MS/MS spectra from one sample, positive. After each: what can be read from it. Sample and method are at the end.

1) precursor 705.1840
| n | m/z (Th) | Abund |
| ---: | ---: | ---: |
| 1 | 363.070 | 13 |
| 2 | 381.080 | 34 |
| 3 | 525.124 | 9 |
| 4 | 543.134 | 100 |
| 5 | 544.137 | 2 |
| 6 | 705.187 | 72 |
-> Precursor loses C12H20O10 to 381.080. Ranked ion formulas (unconfirmed): C33H37O15S+ 0.14. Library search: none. Elutes at 66 s.

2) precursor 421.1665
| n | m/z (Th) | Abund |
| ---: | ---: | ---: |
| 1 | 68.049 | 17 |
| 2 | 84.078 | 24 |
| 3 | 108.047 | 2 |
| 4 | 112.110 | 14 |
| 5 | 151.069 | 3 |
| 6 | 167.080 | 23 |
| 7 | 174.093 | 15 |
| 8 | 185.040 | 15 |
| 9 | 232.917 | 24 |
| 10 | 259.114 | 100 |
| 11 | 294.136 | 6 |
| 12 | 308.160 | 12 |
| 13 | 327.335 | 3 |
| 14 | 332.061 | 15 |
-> Precursor loses C6H10O5 to 259.114. Small ions: 68.049 C4H6N+. No formula scored well. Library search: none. Elutes at 132 s.

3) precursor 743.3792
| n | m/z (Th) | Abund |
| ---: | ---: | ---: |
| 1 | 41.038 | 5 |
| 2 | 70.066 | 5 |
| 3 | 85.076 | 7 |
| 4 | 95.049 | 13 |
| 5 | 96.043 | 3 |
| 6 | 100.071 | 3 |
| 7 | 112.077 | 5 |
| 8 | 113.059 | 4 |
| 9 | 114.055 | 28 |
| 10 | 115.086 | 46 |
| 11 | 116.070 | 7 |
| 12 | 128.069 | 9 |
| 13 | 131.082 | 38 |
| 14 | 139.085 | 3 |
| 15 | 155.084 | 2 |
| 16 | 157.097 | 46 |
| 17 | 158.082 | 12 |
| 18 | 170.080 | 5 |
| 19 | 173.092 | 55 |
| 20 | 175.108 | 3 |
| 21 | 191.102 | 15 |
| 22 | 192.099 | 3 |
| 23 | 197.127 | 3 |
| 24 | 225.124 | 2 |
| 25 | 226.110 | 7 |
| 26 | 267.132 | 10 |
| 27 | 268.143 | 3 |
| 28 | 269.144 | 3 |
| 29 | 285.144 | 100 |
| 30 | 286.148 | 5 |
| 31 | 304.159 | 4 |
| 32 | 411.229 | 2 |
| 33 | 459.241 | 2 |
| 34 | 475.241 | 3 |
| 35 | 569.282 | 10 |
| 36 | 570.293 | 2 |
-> Small ions: 173.092 C7H13N2O3+, 116.070 C5H10NO2+, 115.086 C5H11N2O+, 114.055 C5H8NO2+, 95.049 C6H7O+, 85.076 C4H9N2+. No formula scored well. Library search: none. Elutes at 161 s.

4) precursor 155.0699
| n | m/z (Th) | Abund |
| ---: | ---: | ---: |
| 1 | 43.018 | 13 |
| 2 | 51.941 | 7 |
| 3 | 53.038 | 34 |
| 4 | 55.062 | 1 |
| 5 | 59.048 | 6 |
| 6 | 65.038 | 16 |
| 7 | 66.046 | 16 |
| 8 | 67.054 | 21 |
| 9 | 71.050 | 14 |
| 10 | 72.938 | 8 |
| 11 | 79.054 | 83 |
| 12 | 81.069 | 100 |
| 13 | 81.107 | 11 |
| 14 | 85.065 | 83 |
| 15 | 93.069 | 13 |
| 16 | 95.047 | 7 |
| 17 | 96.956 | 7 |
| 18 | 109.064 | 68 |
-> C8H11O3+; most likely C8H10O3 as [M+H]+. No structure assigned. (p = 0.71). Elutes at 166 s.
Peaks:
109.064: C7H9O+ loss of CH2O2
93.069: C7H9+ loss of CH2O3
85.065: C5H9O+ loss of C3H2O2
81.069: C6H9+ loss of C2H2O3
79.054: C6H7+ loss of C2H4O3
71.050: C4H7O+ loss of C4H4O2
67.054: C5H7+ loss of C3H4O3
65.038: C5H5+ loss of C3H6O3
59.048: C3H7O+ loss of C5H4O2
53.038: C4H5+ loss of C4H6O3
43.018: C2H3O+ loss of C6H8O2

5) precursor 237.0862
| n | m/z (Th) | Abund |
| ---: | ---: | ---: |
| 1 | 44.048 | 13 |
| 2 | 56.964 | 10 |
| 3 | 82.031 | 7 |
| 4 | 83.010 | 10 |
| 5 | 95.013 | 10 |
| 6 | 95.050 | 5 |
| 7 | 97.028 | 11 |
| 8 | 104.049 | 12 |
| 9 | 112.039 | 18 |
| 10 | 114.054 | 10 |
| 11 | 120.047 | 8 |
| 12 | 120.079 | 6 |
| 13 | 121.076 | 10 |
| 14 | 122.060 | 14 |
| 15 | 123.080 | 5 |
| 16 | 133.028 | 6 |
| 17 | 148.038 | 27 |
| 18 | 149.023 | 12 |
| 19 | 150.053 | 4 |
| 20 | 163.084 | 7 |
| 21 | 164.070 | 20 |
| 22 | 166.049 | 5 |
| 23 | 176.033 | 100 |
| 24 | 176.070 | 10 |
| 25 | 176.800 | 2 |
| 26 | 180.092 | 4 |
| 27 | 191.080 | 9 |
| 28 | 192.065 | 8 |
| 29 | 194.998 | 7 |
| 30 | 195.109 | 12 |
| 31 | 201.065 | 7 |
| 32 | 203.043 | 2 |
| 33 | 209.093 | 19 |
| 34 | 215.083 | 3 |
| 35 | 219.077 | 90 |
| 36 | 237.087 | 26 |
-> C11H13N2O4+; most likely C11H12N2O4 as [M+H]+. No structure assigned. (p = 0.78). Elutes at 171 s.
Peaks:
237.087: C11H13N2O4+ (precursor)
201.065: C11H9N2O2+ loss of 2 H2O
192.065: C10H10NO3+ loss of CH3NO
191.080: C10H11N2O2+ loss of CH2O2
176.070: C10H10NO2+ loss of CH3NO2
176.033: C9H6NO3+ loss of C2H7NO
166.049: C8H8NO3+ loss of C3H5NO
164.070: C9H10NO2+ loss of C2H3NO2
149.023: C8H5O3+ loss of C3H8N2O
148.038: C8H6NO2+ loss of C3H7NO2
133.028: C8H5O2+ loss of C3H8N2O2
123.080: C8H11O+ loss of C3H2N2O3
122.060: C7H8NO+ loss of C4H5NO3
121.076: C7H9N2+ loss of C4H4O4
114.054: C5H8NO2+ loss of C6H5NO2
112.039: C5H6NO2+ loss of C6H7NO2
104.049: C7H6N+ loss of C4H7NO4
97.028: C5H5O2+ loss of C6H8N2O2
95.013: C5H3O2+ loss of C6H10N2O2
44.048: C2H6N+ loss of C9H7NO4

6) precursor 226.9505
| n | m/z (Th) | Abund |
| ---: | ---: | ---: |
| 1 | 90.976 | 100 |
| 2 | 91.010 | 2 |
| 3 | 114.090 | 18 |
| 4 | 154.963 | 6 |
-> Reads as inorganic or metal-containing ion. (p = 0.65). Elutes at 804 s.

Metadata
Species: Penicillium atrosanguineum
Instrument: 6545 Q-TOF LC/MS
Preparation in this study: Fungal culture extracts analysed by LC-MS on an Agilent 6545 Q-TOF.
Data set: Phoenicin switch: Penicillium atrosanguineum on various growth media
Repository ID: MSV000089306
